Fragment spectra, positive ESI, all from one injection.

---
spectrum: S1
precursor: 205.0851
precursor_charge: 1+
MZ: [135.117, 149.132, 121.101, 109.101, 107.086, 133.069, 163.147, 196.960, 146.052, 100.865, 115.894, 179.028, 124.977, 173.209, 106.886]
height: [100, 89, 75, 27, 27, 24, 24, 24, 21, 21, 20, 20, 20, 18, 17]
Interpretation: Composition C12H13O3+; not identified further. A better scan would help confirm this. Retention time: 38.8 min.

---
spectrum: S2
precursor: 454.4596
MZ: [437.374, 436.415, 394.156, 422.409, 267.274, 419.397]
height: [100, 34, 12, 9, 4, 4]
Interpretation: Ion formula probably C29H60NO2+. Some main peaks are unassigned, so the spectrum may be mixed. Retention time: 38.9 min.

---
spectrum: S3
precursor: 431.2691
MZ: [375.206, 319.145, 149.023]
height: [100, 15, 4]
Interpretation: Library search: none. Tentative formulas, best first: C26H40O3P+ (86% of fragment height). Mass differences fit C4H8 to 375.206. Retention time: 39.0 min.

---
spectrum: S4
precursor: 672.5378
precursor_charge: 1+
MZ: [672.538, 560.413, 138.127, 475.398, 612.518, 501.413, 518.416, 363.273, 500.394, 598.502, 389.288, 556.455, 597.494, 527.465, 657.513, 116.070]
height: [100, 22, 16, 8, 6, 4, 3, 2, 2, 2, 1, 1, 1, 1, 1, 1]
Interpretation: Ion formula probably C38H74NO8+. A better scan would help confirm this. Retention time: 39.1 min.
Peak assignments: 672.538 C38H74NO8+ (precursor) | 612.518 C36H70NO6+ (C2H4O2 lost) | 598.502 C35H68NO6+ (C3H6O2 lost) | 560.413 C30H58NO8+ | 556.455 C32H62NO6+ | 527.465 C32H63O5+ | 501.413 C29H57O6+ | 500.394 C28H54NO6+ | 475.398 C27H55O6+ | 389.288 C21H41O6+ | 363.273 C19H39O6+ | 138.127 C9H16N+ | 116.070 C5H10NO2+

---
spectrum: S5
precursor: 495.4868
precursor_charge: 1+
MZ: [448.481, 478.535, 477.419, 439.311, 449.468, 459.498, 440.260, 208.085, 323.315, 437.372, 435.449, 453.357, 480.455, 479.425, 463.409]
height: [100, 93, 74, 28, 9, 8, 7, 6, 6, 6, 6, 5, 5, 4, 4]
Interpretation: Ion formula probably C31H63N2O2+. A better scan would help confirm this. Some main peaks are unassigned, so the spectrum may be mixed. Retention time: 39.1 min.

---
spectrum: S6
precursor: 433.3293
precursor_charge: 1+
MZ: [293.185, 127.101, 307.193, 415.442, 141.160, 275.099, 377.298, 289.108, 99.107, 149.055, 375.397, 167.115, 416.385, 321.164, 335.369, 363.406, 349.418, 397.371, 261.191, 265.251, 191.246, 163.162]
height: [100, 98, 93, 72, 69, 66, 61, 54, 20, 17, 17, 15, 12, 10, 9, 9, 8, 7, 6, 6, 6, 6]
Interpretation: Composition C27H45O4+; not identified further. A better scan would help confirm this. Some main peaks are unassigned, so the spectrum may be mixed. Retention time: 39.2 min.

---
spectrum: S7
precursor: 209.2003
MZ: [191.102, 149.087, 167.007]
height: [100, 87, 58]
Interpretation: Composition C13H25N2+; not identified further. A better scan would help confirm this. Some main peaks are unassigned, so the spectrum may be mixed. Retention time: 39.4 min.

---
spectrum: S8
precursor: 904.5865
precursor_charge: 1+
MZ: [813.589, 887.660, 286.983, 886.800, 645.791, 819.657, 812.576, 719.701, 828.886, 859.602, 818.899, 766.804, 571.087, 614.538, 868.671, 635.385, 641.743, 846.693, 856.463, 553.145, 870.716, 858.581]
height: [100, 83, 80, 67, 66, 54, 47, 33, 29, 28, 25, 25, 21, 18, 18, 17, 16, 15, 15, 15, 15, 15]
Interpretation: Ion formula probably C47H87NO13P+. Some main peaks are unassigned, so the spectrum may be mixed. Retention time: 39.5 min.

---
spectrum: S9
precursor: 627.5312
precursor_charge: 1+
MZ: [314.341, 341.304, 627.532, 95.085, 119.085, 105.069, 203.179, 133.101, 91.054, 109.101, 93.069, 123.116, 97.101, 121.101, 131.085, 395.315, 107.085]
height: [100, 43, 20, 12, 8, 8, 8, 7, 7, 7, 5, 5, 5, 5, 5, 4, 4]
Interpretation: Composition C41H71O4+; not identified further. Some main peaks are unassigned, so the spectrum may be mixed. Retention time: 39.5 min.

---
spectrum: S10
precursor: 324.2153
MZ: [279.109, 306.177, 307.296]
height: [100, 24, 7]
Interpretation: Ion formula probably C18H30NO4+. Retention time: 39.6 min.

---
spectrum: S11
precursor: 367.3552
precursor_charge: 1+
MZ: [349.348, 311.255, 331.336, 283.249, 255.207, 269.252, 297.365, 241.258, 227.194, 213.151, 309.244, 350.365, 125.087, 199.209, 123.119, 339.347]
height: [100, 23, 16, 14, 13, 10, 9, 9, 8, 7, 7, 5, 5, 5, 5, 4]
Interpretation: Ion formula probably C24H47O2+. Retention time: 39.6 min.

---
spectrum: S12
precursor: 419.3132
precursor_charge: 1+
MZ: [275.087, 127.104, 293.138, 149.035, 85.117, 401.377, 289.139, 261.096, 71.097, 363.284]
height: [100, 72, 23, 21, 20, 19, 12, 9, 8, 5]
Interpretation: Ion formula probably C26H43O4+. A better scan would help confirm this. Some main peaks are unassigned, so the spectrum may be mixed. Retention time: 39.8 min.

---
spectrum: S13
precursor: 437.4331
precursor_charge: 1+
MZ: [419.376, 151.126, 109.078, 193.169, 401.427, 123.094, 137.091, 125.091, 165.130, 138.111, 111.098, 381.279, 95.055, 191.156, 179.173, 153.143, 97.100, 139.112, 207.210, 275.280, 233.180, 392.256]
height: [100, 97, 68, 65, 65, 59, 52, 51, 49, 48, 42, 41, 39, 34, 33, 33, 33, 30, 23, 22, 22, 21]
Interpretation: Composition C29H57O2+; not identified further. A better scan would help confirm this. Some main peaks are unassigned, so the spectrum may be mixed. Retention time: 39.8 min.

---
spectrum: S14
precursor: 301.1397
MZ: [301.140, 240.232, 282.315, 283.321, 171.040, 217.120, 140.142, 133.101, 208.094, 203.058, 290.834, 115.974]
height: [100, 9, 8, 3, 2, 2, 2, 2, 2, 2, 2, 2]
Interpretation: Ion formula probably C16H22NaO4+. Retention time: 39.9 min.

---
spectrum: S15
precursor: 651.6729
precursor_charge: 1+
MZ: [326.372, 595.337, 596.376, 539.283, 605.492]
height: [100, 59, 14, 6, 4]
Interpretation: Composition C42H87N2O2+; not identified further. A better scan would help confirm this. Some main peaks are unassigned, so the spectrum may be mixed. Retention time: 40.0 min.

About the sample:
Source: Homo sapiens
MS platform: LTQ Orbitrap Velos
Preparation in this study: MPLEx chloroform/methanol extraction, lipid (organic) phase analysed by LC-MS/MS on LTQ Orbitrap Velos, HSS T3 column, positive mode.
Extract: MPLEx chloroform phase (lipids)
Treatment: mock infection
Material: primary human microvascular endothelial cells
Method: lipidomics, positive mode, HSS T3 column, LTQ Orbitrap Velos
Time: 36 h
Data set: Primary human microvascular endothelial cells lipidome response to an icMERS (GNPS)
